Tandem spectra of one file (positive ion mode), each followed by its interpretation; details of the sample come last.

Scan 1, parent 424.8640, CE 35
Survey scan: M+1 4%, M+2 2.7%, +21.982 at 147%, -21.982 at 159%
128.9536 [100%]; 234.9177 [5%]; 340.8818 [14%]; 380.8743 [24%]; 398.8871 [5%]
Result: Likely inorganic or metal-containing ion. Elutes at 24.7 min.

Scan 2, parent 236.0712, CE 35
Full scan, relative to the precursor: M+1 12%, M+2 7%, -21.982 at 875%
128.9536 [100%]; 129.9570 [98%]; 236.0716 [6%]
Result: Likely inorganic or metal-containing ion. Elutes at 24.7 min.

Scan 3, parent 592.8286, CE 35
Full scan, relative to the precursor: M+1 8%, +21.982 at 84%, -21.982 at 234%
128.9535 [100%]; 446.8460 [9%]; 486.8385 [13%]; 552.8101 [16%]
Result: Likely inorganic or metal-containing ion. Elutes at 24.7 min.

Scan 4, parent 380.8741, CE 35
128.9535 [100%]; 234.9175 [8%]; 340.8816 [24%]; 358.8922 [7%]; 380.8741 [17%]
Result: Likely inorganic or metal-containing ion. The spectrum may be mixed. Elutes at 24.8 min.

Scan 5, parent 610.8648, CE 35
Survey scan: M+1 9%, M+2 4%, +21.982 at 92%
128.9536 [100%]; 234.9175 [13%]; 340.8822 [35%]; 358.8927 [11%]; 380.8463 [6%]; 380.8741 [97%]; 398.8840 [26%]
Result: Likely inorganic or metal-containing ion. Elutes at 24.8 min.

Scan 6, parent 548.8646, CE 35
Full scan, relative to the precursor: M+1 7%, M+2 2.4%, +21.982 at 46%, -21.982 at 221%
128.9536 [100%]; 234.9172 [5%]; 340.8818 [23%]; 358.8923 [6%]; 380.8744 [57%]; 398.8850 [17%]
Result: Likely inorganic or metal-containing ion. Elutes at 24.8 min.

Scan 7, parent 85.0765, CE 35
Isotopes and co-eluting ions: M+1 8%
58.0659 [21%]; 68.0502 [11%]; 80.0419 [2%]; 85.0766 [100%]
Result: Ion formula probably C4H9N2+. Elutes at 24.8 min.
Peak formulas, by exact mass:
- m/z 85.0766 precursor
- m/z 68.0502 C4H6N+ loss of NH3
- m/z 58.0659 C3H8N+ loss of HCN

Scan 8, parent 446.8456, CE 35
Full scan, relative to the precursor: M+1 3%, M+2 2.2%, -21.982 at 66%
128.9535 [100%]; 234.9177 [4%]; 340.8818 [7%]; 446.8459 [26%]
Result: Likely inorganic or metal-containing ion. Elutes at 24.8 min.

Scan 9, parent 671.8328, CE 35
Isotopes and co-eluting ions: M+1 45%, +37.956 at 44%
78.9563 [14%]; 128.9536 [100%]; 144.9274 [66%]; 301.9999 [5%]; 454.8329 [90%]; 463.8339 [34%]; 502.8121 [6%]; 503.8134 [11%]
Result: Likely inorganic or metal-containing ion. Elutes at 24.8 min.

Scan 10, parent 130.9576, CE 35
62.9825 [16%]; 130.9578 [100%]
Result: Likely inorganic or metal-containing ion. Elutes at 24.9 min.

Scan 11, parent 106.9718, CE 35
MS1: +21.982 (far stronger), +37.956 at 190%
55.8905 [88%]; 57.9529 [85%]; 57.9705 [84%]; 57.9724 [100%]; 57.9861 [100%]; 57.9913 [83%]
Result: Likely inorganic or metal-containing ion. Elutes at 24.9 min.

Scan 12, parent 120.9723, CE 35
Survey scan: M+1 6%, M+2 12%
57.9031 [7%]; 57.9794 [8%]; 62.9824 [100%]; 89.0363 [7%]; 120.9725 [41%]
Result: Likely inorganic or metal-containing ion. Elutes at 24.9 min.

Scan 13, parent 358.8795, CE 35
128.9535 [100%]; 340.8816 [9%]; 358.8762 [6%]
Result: Likely inorganic or metal-containing ion. The spectrum may be mixed. Elutes at 24.9 min.

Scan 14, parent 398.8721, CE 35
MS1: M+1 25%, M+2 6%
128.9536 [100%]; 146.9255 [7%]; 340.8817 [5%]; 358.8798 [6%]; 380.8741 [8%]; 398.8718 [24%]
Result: Likely inorganic or metal-containing ion. Elutes at 24.9 min.

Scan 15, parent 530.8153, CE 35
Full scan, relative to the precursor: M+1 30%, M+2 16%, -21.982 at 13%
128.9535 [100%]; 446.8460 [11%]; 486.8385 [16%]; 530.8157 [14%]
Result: Likely inorganic or metal-containing ion. Elutes at 25.0 min.

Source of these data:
Instrument: Q Exactive
Study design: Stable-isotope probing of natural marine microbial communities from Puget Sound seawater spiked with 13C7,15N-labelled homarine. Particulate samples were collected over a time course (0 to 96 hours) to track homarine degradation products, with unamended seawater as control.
Run type: pooled QC
Method: HILIC positive mode DDA
Sample metadata: material: Marine particulate matter; chromatography: HILIC; SeQuant ZIC- pHILIC (150 x 2.1mm,5um)
Dataset: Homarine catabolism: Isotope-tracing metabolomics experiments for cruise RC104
